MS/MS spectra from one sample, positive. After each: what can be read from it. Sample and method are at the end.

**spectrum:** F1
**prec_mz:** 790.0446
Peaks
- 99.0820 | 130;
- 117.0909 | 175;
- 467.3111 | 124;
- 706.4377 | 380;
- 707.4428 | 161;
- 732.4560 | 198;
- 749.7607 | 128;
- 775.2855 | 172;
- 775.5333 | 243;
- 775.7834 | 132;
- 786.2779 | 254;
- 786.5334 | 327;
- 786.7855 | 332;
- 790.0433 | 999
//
No formula scored well. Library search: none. Retention time: 8.6 min.

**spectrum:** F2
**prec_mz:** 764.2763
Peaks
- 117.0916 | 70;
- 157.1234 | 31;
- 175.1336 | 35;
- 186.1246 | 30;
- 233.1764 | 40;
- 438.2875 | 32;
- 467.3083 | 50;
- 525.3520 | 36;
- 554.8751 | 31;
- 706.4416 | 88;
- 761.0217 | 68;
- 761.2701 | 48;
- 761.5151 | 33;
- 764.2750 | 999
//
Low-mass fragments fit 157.1234 C9H17O2+, 117.0916 C6H13O2+. No formula scored well. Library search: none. Retention time: 8.1 min.

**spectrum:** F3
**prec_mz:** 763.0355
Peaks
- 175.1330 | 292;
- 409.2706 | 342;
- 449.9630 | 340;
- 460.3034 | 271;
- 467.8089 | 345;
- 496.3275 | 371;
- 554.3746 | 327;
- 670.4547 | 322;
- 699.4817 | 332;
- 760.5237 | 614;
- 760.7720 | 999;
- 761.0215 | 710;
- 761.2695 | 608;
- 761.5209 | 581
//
No formula scored well. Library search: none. Retention time: 8.5 min.

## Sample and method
Species: Escherichia coli
Acquired on: impact HD
Preparation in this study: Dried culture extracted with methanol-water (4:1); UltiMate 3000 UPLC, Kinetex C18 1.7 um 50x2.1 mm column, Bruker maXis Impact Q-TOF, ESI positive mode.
Extract: methanol-water (4:1)
Genotype: carries pCap05 vector with Akkermansia BGC
Strain: BL21
Project: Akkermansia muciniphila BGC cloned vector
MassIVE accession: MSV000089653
